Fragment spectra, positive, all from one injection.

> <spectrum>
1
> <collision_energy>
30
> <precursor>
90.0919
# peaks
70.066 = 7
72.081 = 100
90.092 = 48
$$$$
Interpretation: [M+H]+ of C4H11NO; best candidate, uncertain: Dimethylethanolamine, CN(C)CCO. Class: Organonitrogen compounds. Confidence 0.66. Retention time: 19.9 min.
Annotated peaks: 72.081 C4H10N+ (H2O lost) | 90.092 C4H12NO+ (precursor)
Candidates for C4H11NO [M+H]+, with the chance of each: Dimethylethanolamine, CN(C)CCO, p=66% | something else, p=34%

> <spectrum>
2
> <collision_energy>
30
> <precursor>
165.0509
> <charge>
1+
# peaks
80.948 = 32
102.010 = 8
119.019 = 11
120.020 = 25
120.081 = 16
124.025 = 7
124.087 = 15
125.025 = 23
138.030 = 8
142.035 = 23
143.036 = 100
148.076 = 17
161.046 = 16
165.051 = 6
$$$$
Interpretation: Likely magnesium adduct ion: MgC6H9N2O2+. This scan alone may not settle the call. Confidence 0.92. Retention time: 19.9 min.

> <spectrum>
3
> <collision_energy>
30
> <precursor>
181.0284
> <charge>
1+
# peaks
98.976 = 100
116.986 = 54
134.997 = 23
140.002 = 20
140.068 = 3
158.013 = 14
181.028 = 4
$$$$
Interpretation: Likely calcium adduct ion: CaC6H9N2O2+. Confidence 0.89. Retention time: 19.9 min.

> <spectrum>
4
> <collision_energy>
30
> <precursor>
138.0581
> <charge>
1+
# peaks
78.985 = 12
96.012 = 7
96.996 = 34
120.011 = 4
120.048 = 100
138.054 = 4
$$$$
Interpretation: Neutral losses: H2O to 120.048, C3H9N to 78.985. No confident formula. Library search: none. Retention time: 19.9 min.

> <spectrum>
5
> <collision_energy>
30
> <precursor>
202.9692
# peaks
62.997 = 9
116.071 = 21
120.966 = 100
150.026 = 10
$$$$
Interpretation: Likely salt cluster ion: C2H6O6PNa2+. This scan alone may not settle the call. Confidence 0.94. Retention time: 20.0 min.

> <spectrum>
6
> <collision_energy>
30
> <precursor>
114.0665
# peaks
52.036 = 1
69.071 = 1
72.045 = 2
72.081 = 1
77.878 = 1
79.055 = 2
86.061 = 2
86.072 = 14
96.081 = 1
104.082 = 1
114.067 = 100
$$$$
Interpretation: Tentatively Creatinine, CN1CC(=O)NC1=N or a related isomer (C4H7N3O, [M+H]+). Class: Carboxylic acids and derivatives. Confidence 0.53. Retention time: 20.0 min.
Annotated peaks: 72.045 C3H6NO+ (CH2N2 lost) | 86.072 C3H8N3+ (CO lost) | 114.067 C4H8N3O+ (precursor)
Candidates, with the chance of each: Creatinine, CN1CC(=O)NC1=N as [M+H]+, p=38% | Creatine, CN(CC(=O)O)C(=N)N as [M+H-H2O]+, p=7% | something else, p=55%

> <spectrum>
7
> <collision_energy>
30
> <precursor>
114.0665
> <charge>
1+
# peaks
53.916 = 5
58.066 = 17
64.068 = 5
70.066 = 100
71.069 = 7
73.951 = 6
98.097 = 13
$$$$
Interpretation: Ion C4H8N3O+, likely [M+H]+ of C4H7N3O; structure open. Retention time: 20.0 min.

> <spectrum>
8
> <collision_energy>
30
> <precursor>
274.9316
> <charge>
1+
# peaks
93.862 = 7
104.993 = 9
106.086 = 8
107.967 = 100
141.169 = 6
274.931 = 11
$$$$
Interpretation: Likely inorganic or metal-containing ion. This scan alone may not settle the call. Confidence 0.78. Retention time: 20.0 min.

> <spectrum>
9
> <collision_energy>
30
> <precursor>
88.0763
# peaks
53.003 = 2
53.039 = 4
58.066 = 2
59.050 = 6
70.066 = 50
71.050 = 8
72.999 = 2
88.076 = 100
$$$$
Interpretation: Ion C4H10NO+, likely [M+H]+ of C4H9NO; structure open. Confidence 0.86. Retention time: 20.0 min.
Annotated peaks: 53.039 C4H5+ (H2O + NH3 lost) | 59.050 C3H7O+ (CH3N lost) | 70.066 C4H8N+ (H2O lost) | 71.050 C4H7O+ (NH3 lost) | 88.076 C4H10NO+ (precursor)
Candidates for C4H9NO [M+H]+, with the chance of each: 3-aminobut-3-en-2-ol, C=C(N)C(C)O, p=12% | 1-aminobut-3-en-1-ol, C=CCC(N)O, p=4% | 2-methylazetidin-2-ol, CC1(O)CCN1, p=4% | something else, p=80%

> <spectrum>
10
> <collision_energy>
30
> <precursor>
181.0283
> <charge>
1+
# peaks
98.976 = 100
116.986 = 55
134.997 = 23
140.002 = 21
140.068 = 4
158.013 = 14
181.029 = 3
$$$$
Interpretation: Likely calcium adduct ion: CaC6H9N2O2+. Confidence 0.89. Retention time: 20.0 min.

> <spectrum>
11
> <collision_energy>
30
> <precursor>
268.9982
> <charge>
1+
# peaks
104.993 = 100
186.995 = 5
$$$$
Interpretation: Likely salt cluster ion: C6H9O6Na4+. Confidence 0.97. Retention time: 20.0 min.

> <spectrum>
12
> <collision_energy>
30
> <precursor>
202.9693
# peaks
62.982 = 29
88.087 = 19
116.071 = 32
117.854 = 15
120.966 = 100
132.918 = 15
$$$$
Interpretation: Likely salt cluster ion: C2H6O6PNa2+. Confidence 0.95. Retention time: 20.0 min.

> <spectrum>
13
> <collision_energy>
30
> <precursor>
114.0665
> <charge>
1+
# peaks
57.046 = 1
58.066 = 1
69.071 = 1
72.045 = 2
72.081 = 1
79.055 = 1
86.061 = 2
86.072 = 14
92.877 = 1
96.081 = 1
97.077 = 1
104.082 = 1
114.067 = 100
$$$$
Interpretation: Tentatively Creatinine, CN1CC(=O)NC1=N or a related isomer (C4H7N3O, [M+H]+). Class: Carboxylic acids and derivatives. Confidence 0.53. Retention time: 20.0 min.
Annotated peaks: 57.046 C2H5N2+ (C2H3NO lost) | 58.066 C3H8N+ (CN2O lost) | 72.045 C3H6NO+ (CH2N2 lost) | 86.072 C3H8N3+ (CO lost) | 114.067 C4H8N3O+ (precursor)
Candidates, with the chance of each: Creatinine, CN1CC(=O)NC1=N as [M+H]+, p=38% | Creatine, CN(CC(=O)O)C(=N)N as [M+H-H2O]+, p=7% | something else, p=55%

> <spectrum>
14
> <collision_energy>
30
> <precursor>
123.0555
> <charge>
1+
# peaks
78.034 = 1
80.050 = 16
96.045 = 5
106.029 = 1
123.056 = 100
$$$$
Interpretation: [M+H]+ of C6H6N2O; best candidate, uncertain: Nicotinamide, NC(=O)c1cccnc1. Class: Pyridines and derivatives. Confidence 0.65. Retention time: 20.0 min.
Annotated peaks: 78.034 C5H4N+ (CH3NO lost) | 80.050 C5H6N+ (HNCO lost) | 96.045 C5H6NO+ (HCN lost) | 106.029 C6H4NO+ (NH3 lost) | 123.056 C6H7N2O+ (precursor)
Candidates for C6H6N2O [M+H]+, with the chance of each: Nicotinamide, NC(=O)c1cccnc1, p=65% | something else, p=35%

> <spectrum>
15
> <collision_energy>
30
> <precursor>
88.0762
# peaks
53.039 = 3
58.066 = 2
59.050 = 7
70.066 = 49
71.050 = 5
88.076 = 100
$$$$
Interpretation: Ion C4H10NO+, likely [M+H]+ of C4H9NO; structure open. Confidence 0.87. Retention time: 20.0 min.
Annotated peaks: 53.039 C4H5+ (H2O + NH3 lost) | 59.050 C3H7O+ (CH3N lost) | 70.066 C4H8N+ (H2O lost) | 71.050 C4H7O+ (NH3 lost) | 88.076 C4H10NO+ (precursor)
Candidates for C4H9NO [M+H]+, with the chance of each: 3-aminobut-3-en-2-ol, C=C(N)C(C)O, p=12% | 1-aminobut-3-en-1-ol, C=CCC(N)O, p=4% | 2-methylazetidin-2-ol, CC1(O)CCN1, p=4% | something else, p=80%

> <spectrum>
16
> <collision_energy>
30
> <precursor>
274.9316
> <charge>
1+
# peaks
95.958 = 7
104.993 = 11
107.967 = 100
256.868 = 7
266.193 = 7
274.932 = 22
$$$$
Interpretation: Likely inorganic or metal-containing ion. Confidence 0.65. Retention time: 20.0 min.

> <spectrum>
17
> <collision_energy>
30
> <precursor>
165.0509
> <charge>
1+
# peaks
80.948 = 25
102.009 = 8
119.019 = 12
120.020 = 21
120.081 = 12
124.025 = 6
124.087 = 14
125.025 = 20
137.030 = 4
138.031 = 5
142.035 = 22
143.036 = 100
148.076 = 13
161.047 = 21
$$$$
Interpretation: Likely magnesium adduct ion: MgC6H9N2O2+. This scan alone may not settle the call. Confidence 0.92. Retention time: 20.1 min.

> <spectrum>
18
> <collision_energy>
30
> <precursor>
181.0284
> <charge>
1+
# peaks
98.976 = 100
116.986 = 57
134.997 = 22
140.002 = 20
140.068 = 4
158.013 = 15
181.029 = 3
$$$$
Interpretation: Likely calcium adduct ion: CaC6H9N2O2+. Confidence 0.89. Retention time: 20.1 min.

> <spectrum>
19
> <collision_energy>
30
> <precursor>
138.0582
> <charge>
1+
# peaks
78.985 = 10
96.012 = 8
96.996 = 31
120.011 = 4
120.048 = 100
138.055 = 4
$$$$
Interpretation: Neutral losses: H2O to 120.048, C3H9N to 78.985. No confident formula. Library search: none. Retention time: 20.1 min.

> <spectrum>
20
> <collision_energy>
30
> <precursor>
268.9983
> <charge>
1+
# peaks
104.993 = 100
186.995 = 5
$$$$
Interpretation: Likely salt cluster ion: C6H9O6Na4+. Confidence 0.97. Retention time: 20.1 min.

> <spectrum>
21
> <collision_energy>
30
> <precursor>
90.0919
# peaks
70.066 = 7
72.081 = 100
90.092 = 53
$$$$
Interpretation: Ion C4H12NO+, likely [M+H]+ of C4H11NO; structure open. Confidence 0.82. Retention time: 20.1 min.
Annotated peaks: 72.081 C4H10N+ (H2O lost) | 90.092 C4H12NO+ (precursor)
Candidates for C4H11NO [M+H]+, with the chance of each: Dimethylethanolamine, CN(C)CCO, p=48% | 2-(ethylamino)ethanol, CCNCCO, p=4% | something else, p=48%

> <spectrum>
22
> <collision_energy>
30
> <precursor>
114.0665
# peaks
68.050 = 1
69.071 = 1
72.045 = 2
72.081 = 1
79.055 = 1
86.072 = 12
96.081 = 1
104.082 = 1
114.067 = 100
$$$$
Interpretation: Tentatively Creatinine, CN1CC(=O)NC1=N or a related isomer (C4H7N3O, [M+H]+). Confidence 0.54. Retention time: 20.1 min.
Annotated peaks: 72.045 C3H6NO+ (CH2N2 lost) | 86.072 C3H8N3+ (CO lost) | 114.067 C4H8N3O+ (precursor)
Candidates, with the chance of each: Creatinine, CN1CC(=O)NC1=N as [M+H]+, p=38% | Creatine, CN(CC(=O)O)C(=N)N as [M+H-H2O]+, p=7% | something else, p=55%

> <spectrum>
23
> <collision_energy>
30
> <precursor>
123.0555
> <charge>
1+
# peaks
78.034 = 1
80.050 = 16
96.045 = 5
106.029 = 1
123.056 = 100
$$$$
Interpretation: [M+H]+ of C6H6N2O; best candidate, uncertain: Nicotinamide, NC(=O)c1cccnc1. Class: Pyridines and derivatives. Confidence 0.65. Retention time: 20.1 min.
Annotated peaks: 78.034 C5H4N+ (CH3NO lost) | 80.050 C5H6N+ (HNCO lost) | 96.045 C5H6NO+ (HCN lost) | 106.029 C6H4NO+ (NH3 lost) | 123.056 C6H7N2O+ (precursor)
Candidates for C6H6N2O [M+H]+, with the chance of each: Nicotinamide, NC(=O)c1cccnc1, p=65% | something else, p=35%

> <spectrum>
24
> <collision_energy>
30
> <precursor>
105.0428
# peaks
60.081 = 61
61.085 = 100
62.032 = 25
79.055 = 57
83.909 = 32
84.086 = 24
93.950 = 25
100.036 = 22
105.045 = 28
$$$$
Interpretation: No confident formula. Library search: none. The spectrum may be mixed. Retention time: 20.1 min.

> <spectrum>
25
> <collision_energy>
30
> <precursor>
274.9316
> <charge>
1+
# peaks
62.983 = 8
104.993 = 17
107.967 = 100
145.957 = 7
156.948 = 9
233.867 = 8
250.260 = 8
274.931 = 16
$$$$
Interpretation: Likely inorganic or metal-containing ion. This scan alone may not settle the call. Confidence 0.78. Retention time: 20.1 min.

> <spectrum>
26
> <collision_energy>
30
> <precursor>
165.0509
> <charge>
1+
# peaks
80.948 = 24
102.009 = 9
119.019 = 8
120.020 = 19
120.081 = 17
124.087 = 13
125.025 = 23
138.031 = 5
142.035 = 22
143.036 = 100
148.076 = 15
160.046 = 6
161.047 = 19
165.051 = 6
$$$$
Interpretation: Likely magnesium adduct ion: MgC6H9N2O2+. This scan alone may not settle the call. Confidence 0.92. Retention time: 20.1 min.

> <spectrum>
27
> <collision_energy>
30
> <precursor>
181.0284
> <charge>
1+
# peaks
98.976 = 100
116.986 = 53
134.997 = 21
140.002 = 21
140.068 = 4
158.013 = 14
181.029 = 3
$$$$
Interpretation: Likely calcium adduct ion: CaC6H9N2O2+. Confidence 0.89. Retention time: 20.1 min.

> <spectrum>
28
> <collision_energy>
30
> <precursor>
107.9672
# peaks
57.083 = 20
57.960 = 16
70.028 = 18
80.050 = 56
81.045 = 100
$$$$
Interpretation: No confident formula. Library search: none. Retention time: 20.1 min.

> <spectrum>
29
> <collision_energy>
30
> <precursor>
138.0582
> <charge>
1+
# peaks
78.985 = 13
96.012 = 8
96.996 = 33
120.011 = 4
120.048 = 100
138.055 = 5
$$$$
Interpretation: Neutral losses: H2O to 120.048, C3H9N to 78.985. No confident formula. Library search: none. Retention time: 20.1 min.

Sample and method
Sample origin: Mus musculus
Mass spectrometer: Thermo Q Exactive HF-X Orbitrap
Material: Liver
Genotype: hepatic Pptc7 knockout
Treatment: fasting 18 h
Extract: acetonitrile/methanol/water 4/4/2
Method: HILIC positive mode
Run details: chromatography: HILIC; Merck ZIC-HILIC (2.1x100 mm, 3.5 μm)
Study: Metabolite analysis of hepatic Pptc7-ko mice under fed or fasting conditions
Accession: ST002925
